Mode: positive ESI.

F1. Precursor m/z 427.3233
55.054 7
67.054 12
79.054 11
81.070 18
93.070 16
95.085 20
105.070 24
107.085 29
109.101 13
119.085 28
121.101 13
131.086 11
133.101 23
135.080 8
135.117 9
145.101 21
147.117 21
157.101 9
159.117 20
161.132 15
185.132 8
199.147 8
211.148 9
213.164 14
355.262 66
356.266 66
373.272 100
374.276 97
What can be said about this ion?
[M+NH4]+ of C24H40O5; best candidate, uncertain: cholic acid, CC(CCC(=O)O)C1CCC2C3C(O)CC4CC(O)CCC4(C)C3CC(O)C12C. Likely class: Steroids and steroid derivatives. What was isolated is the M+1 isotope of that ion. It comes off at 5.8 min.

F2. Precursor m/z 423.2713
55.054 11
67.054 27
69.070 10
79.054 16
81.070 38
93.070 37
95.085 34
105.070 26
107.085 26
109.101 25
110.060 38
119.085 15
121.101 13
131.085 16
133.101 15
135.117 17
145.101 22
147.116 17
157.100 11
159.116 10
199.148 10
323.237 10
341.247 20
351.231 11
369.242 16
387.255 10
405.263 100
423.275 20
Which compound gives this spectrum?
Ion C24H39O6+, likely [M+H]+ of C24H38O6; structure open. It comes off at 5.7 min.
Annotated peaks: 423.275 C24H39O6+ (precursor); 405.263 C24H37O5+; 369.242 C24H33O3+; 351.231 C24H31O2+; 341.247 C23H33O2+; 323.237 C23H31O+; 199.148 C15H19+; 159.116 C12H15+; 157.100 C12H13+; 147.116 C11H15+; 145.101 C11H13+; 135.117 C10H15+; 133.101 C10H13+; 131.085 C10H11+; 121.101 C9H13+; 119.085 C9H11+; 109.101 C8H13+; 107.085 C8H11+; 105.070 C8H9+; 95.085 C7H11+; 93.070 C7H9+; 81.070 C6H9+; 79.054 C6H7+; 69.070 C5H9+; 67.054 C5H7+; 55.054 C4H7+

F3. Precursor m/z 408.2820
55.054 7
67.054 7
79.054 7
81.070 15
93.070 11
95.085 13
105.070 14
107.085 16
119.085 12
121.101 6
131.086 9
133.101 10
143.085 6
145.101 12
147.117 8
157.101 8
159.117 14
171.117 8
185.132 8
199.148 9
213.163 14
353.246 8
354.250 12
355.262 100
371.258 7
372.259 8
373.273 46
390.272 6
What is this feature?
Composition C24H39O5+; not identified further. What was isolated is the M+1 isotope of that ion. It comes off at 5.6 min.

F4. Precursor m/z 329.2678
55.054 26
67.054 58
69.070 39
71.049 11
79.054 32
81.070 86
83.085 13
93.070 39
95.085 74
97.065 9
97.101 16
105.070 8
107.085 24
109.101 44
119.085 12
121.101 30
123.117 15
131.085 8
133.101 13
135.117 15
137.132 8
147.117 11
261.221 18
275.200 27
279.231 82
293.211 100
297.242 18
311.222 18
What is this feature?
Ion C19H37O4+, likely [M+H]+ of C19H36O4; structure open. It comes off at 5.9 min.
Annotated peaks: 297.242 C18H33O3+; 279.231 C18H31O2+; 261.221 C18H29O+; 147.117 C11H15+; 137.132 C10H17+; 135.117 C10H15+; 133.101 C10H13+; 131.085 C10H11+; 123.117 C9H15+; 121.101 C9H13+; 119.085 C9H11+; 109.101 C8H13+; 107.085 C8H11+; 105.070 C8H9+; 97.101 C7H13+; 97.065 C6H9O+; 95.085 C7H11+; 93.070 C7H9+; 83.085 C6H11+; 81.070 C6H9+; 79.054 C6H7+; 71.049 C4H7O+; 69.070 C5H9+; 67.054 C5H7+; 55.054 C4H7+

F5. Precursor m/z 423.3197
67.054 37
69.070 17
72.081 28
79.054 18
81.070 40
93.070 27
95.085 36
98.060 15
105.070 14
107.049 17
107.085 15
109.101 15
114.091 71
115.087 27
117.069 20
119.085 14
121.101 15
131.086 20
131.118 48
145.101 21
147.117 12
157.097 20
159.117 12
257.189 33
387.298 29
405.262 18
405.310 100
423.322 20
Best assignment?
Ion C24H43N2O4+, likely [M+H]+ of C24H42N2O4; structure open. A better scan would help confirm this. It comes off at 5.8 min.
Annotated peaks: 423.322 C24H43N2O4+ (precursor); 405.310 C24H41N2O3+; 159.117 C12H15+; 157.097 C7H13N2O2+; 147.117 C11H15+; 145.101 C11H13+; 131.118 C6H15N2O+; 131.086 C10H11+; 121.101 C9H13+; 119.085 C9H11+; 117.069 C9H9+; 115.087 C5H11N2O+; 114.091 C6H12NO+; 109.101 C8H13+; 107.085 C8H11+; 107.049 C7H7O+; 105.070 C8H9+; 98.060 C5H8NO+; 95.085 C7H11+; 93.070 C7H9+; 81.070 C6H9+; 79.054 C6H7+; 72.081 C4H10N+; 69.070 C5H9+; 67.054 C5H7+

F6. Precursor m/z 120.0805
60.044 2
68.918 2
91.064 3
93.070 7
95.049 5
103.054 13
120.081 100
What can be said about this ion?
Composition C8H10N+; not identified further. A better scan would help confirm this. It comes off at 5.8 min.
Annotated peaks: 120.081 C8H10N+ (precursor); 103.054 C8H7+; 93.070 C7H9+

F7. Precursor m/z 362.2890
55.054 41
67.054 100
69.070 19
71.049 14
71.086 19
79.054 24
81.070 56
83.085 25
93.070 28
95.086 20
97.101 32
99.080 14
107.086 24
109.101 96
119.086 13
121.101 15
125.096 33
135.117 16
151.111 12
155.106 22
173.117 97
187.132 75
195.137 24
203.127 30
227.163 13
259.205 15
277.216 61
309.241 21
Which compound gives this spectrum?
Ion C19H40NO5+, likely [M+NH4]+ of C19H36O5; structure open. Likely class: Fatty Acyls. It comes off at 6.0 min.
Annotated peaks: 309.241 C19H33O3+; 277.216 C18H29O2+; 259.205 C18H27O+; 203.127 C10H19O4+; 195.137 C12H19O2+; 187.132 C10H19O3+; 173.117 C9H17O3+; 155.106 C9H15O2+; 151.111 C10H15O+; 135.117 C10H15+; 125.096 C8H13O+; 121.101 C9H13+; 119.086 C9H11+; 109.101 C8H13+; 107.086 C8H11+; 99.080 C6H11O+; 97.101 C7H13+; 95.086 C7H11+; 93.070 C7H9+; 83.085 C6H11+; 81.070 C6H9+; 79.054 C6H7+; 71.086 C5H11+; 71.049 C4H7O+; 69.070 C5H9+; 67.054 C5H7+; 55.054 C4H7+

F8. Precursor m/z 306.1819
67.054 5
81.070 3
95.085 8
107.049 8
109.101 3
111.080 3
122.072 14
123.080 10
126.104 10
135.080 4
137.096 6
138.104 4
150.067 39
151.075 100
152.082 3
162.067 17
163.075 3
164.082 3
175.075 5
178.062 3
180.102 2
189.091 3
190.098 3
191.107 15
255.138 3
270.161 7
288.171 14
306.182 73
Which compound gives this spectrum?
Losses from the precursor: H2O to 288.171. Formula candidates: C16H24N3O3+ (100% of fragment height). Top candidate: [M+H]+ of C16H23N3O3. Assuming C16H24N3O3+: main product ions: 288.171 C16H22N3O2+, 270.161 C16H20N3O+, 191.107 C12H15O2+, 175.075 C11H11O2+, 151.075 C9H11O2+, 137.096 C9H13O+, 123.080 C8H11O+, 107.049 C7H7O+, 95.085 C7H11+, 67.054 C5H7+. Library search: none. It comes off at 6.0 min.

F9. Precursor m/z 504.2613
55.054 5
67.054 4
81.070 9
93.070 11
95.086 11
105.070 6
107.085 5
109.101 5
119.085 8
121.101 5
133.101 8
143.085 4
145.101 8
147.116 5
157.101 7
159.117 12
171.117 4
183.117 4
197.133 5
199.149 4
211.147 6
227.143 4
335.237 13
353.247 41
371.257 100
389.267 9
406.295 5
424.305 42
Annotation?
Composition C24H42NO8S+; not identified further. It comes off at 5.7 min.

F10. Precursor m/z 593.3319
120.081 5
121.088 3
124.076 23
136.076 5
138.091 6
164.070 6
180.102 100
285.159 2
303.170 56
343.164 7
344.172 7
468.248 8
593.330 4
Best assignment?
[M+H]+ of C33H44N4O6, probably Urobilinogen, CCC1=C(C)C(Cc2[nH]c(Cc3[nH]c(CC4NC(=O)C(C)=C4CC)c(C)c3CCC(=O)O)c(CCC(=O)O)c2C)NC1=O. Likely class: Tetrapyrroles and derivatives. It comes off at 6.0 min.
Candidates for C33H44N4O6 [M+H]+, with the chance of each: Urobilinogen, CCC1=C(C)C(Cc2[nH]c(Cc3[nH]c(CC4NC(=O)C(C)=C4CC)c(C)c3CCC(=O)O)c(CCC(=O)O)c2C)NC1=O: 0.71; CCC1=C(C)C(Cc2[nH]c(Cc3[nH]c(CC4NC(=O)C(CC)=C4C)c(C)c3CCC(=O)O)c(CCC(=O)O)c2C)NC1=O: 0.06; not listed: 0.23
Annotated peaks: 593.330 C33H45N4O6+ (precursor); 468.248 C26H34N3O5+; 343.164 C19H23N2O4+; 303.170 C17H23N2O3+; 180.102 C10H14NO2+; 164.070 C9H10NO2+; 138.091 C8H12NO+; 136.076 C8H10NO+; 124.076 C7H10NO+; 120.081 C8H10N+

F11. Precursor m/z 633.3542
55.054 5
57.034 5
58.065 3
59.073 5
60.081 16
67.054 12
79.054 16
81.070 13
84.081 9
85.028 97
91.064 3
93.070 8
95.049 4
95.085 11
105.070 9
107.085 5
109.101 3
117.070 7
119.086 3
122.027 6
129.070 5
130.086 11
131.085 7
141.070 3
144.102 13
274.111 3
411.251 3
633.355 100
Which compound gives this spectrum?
Fragments with one fitting formula: 144.102 C7H14NO2+, 131.085 C10H11+, 117.070 C9H9+, 107.085 C8H11+, 105.070 C8H9+, 95.085 C7H11+, 93.070 C7H9+, 85.028 C4H5O2+, 84.081 C5H10N+, 81.070 C6H9+, 79.054 C6H7+, 67.054 C5H7+, 60.081 C3H10N+, 57.034 C3H5O+, 55.054 C4H7+. Possible markers: 85.028 (the acylcarnitine marker). Formula: undetermined. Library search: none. It comes off at 6.0 min.

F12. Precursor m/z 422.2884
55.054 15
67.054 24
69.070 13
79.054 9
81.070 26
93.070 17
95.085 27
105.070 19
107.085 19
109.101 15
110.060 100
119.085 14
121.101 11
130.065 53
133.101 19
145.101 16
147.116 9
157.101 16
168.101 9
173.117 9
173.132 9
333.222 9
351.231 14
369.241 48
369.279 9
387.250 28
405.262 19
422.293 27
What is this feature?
Ion formula probably C24H40NO5+. Likely class: Steroids and steroid derivatives. A better scan would help confirm this. It comes off at 5.6 min.
Annotated peaks: 422.293 C24H40NO5+ (precursor); 405.262 C24H37O5+; 369.241 C24H33O3+; 351.231 C24H31O2+; 333.222 C24H29O+; 173.132 C13H17+; 173.117 C9H17O3+; 168.101 C9H14NO2+; 157.101 C12H13+; 147.116 C11H15+; 145.101 C11H13+; 133.101 C10H13+; 121.101 C9H13+; 119.085 C9H11+; 109.101 C8H13+; 107.085 C8H11+; 105.070 C8H9+; 95.085 C7H11+; 93.070 C7H9+; 81.070 C6H9+; 79.054 C6H7+; 69.070 C5H9+; 67.054 C5H7+; 55.054 C4H7+

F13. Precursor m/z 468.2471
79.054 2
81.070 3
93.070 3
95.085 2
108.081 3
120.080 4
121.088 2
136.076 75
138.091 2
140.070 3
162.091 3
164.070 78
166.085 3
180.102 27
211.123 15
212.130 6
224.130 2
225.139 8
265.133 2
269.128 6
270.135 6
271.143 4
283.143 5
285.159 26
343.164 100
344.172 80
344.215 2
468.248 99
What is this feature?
Ion formula probably C26H34N3O5+. Possibly formed in the source. It comes off at 5.7 min.
Annotated peaks: 468.248 C26H34N3O5+ (precursor); 344.172 C19H24N2O4+•; 343.164 C19H23N2O4+; 285.159 C17H21N2O2+; 283.143 C17H19N2O2+; 271.143 C16H19N2O2+; 269.128 C16H17N2O2+; 225.139 C15H17N2+; 211.123 C14H15N2+; 180.102 C10H14NO2+; 164.070 C9H10NO2+; 136.076 C8H10NO+; 120.080 C8H10N+

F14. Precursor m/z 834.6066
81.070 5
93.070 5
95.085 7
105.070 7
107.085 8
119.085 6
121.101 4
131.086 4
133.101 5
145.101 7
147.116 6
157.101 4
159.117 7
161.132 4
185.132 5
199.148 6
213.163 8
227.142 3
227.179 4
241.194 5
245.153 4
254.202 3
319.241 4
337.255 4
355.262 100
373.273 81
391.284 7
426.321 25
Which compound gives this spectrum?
[2M+NH4]+ of C24H40O5; best candidate, uncertain: cholic acid, CC(CCC(=O)O)C1CCC2C3C(O)CC4CC(O)CCC4(C)C3CC(O)C12C. Likely class: Steroids and steroid derivatives. This ion alone may not settle the call. It comes off at 5.8 min.
Annotated peaks: 426.321 C24H44NO5+; 391.284 C24H39O4+; 373.273 C24H37O3+; 355.262 C24H35O2+; 319.241 C24H31+; 245.153 C16H21O2+; 241.194 C18H25+; 213.163 C16H21+; 199.148 C15H19+; 185.132 C14H17+; 161.132 C12H17+; 159.117 C12H15+; 157.101 C12H13+; 147.116 C11H15+; 145.101 C11H13+; 133.101 C10H13+; 119.085 C9H11+; 107.085 C8H11+; 105.070 C8H9+; 95.085 C7H11+; 93.070 C7H9+; 81.070 C6H9+

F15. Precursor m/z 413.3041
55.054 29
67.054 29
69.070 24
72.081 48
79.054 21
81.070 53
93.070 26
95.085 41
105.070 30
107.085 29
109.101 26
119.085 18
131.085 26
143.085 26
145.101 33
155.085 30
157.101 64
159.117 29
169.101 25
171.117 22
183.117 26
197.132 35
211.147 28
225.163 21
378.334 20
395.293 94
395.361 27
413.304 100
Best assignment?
Ion C27H41O3+, likely [M+H-2H2O]+ of C27H44O5; structure open. Likely class: Steroids and steroid derivatives. It comes off at 6.0 min.
Annotated peaks: 413.304 C27H41O3+ (precursor); 395.293 C27H39O2+; 225.163 C17H21+; 211.147 C16H19+; 197.132 C15H17+; 183.117 C14H15+; 171.117 C13H15+; 169.101 C13H13+; 159.117 C12H15+; 157.101 C12H13+; 155.085 C12H11+; 145.101 C11H13+; 143.085 C11H11+; 131.085 C10H11+; 119.085 C9H11+; 109.101 C8H13+; 107.085 C8H11+; 105.070 C8H9+; 95.085 C7H11+; 93.070 C7H9+; 81.070 C6H9+; 79.054 C6H7+; 69.070 C5H9+; 67.054 C5H7+; 55.054 C4H7+

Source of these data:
Source: Mus musculus
Instrument: Q Exactive
Material: feces
Genotype: heterozygous Baat knockout
Extract: 70% methanol
Data set: BAAT knockout mouse metabolome
